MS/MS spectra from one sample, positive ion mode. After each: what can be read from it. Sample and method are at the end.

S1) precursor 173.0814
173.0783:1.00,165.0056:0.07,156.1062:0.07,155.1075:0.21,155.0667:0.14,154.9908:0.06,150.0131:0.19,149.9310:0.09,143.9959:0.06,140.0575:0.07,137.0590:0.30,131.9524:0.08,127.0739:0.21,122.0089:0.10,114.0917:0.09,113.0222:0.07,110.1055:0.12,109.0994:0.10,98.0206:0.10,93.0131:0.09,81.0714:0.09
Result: Mass differences fit 2 H2O to 137.0590. Elutes at 79 s.

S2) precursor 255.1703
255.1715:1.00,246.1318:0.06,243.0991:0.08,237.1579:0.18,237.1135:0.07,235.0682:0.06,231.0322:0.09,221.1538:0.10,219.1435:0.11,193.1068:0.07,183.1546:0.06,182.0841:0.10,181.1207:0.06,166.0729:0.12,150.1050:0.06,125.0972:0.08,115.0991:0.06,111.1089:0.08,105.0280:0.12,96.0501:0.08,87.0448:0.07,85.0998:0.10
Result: Tentative composition C13H23N2O3+. This scan alone may not settle the call. Elutes at 123 s.

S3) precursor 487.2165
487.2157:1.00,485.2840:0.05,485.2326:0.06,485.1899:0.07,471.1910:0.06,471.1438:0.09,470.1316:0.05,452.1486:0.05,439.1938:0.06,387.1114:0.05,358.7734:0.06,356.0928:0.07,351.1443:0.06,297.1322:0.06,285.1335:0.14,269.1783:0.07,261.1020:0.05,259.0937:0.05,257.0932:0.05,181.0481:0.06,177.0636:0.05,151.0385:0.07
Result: Tentative composition C21H36NaO11+. This scan alone may not settle the call. Elutes at 165 s.

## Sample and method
Organism or sample type: Homo sapiens
MS platform: maXis
This injection: material: feces
Title: Danone fermentation study
Tags: fecal, fermentation, fermented foods
Accession: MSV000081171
